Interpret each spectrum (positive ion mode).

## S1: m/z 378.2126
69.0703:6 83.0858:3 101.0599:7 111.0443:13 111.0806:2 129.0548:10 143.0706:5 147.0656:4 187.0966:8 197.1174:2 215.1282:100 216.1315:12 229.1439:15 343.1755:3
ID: C17H32NO8+; most likely C17H28O8 as [M+NH4]+. No structure assigned. (p = 0.97). Observed at 3.7 min.
Peak formulas, by exact mass: 69.0703 C5H9+ | 101.0599 C5H9O2+ | 111.0443 C6H7O2+ | 129.0548 C6H9O3+ | 143.0706 C7H11O3+ | 187.0966 C9H15O4+ | 215.1282 C11H19O4+ | 229.1439 C12H21O4+
Ranked candidates for C17H28O8 [M+NH4]+: 30% CC(C)(COC(=O)CCCCC(=O)O)COC(=O)CCCCC(=O)O | 10% 6-[5-(5-carboxypentanoyloxy)pentoxy]-6-oxohexanoic acid, O=C(O)CCCCC(=O)OCCCCCOC(=O)CCCCC(=O)O | 7% 6-[3-(5-carboxypentanoyloxy)pentoxy]-6-oxohexanoic acid, CCC(CCOC(=O)CCCCC(=O)O)OC(=O)CCCCC(=O)O | 4% 6-[4-(5-carboxypentanoyloxy)pentoxy]-6-oxohexanoic acid, CC(CCCOC(=O)CCCCC(=O)O)OC(=O)CCCCC(=O)O | 49% other

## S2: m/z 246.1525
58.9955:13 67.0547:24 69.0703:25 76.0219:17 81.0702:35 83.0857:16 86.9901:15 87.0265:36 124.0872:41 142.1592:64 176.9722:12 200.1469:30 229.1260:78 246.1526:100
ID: Tentatively 2-octyl-1,3-thiazolidine-4-carboxylic acid, CCCCCCCCC1NC(C(=O)O)CS1 (C12H23NO2S, [M+H]+). (p = 0.68). Observed at 3.7 min.
Peak formulas, by exact mass: 58.9955 C2H3S+ | 67.0547 C5H7+ | 69.0703 C5H9+ | 76.0219 C2H6NS+ | 81.0702 C6H9+ | 83.0857 C6H11+ | 86.9901 C3H3OS+ | 87.0265 C4H7S+ | 142.1592 C9H20N+ | 200.1469 C11H22NS+ (loss of CH2O2) | 229.1260 C12H21O2S+ (loss of NH3) | 246.1526 C12H24NO2S+ precursor
Ranked candidates for C12H23NO2S [M+H]+: 68% 2-octyl-1,3-thiazolidine-4-carboxylic acid, CCCCCCCCC1NC(C(=O)O)CS1 | 32% other

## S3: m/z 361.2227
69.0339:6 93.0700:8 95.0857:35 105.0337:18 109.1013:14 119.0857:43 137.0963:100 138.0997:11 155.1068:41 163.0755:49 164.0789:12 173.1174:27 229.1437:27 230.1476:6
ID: Best ion formula, uncertain: C18H33O7+. Another ion of the same compound would help confirm this. (p = 0.73). Observed at 3.7 min.
Peak formulas, by exact mass: 69.0339 C4H5O+ | 93.0700 C7H9+ | 95.0857 C7H11+ | 105.0337 C7H5O+ | 109.1013 C8H13+ | 119.0857 C9H11+ | 137.0963 C9H13O+ | 155.1068 C9H15O2+ | 163.0755 C10H11O2+ | 173.1174 C9H17O3+ | 229.1437 C12H21O4+

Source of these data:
Species: Mus musculus
Acquired on: Q Exactive
Preparation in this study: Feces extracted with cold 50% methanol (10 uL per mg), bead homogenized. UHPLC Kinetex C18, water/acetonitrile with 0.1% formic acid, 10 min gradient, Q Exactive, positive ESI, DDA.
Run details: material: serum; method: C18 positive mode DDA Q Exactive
Title: Maternal Infant Mouse Antibiotics
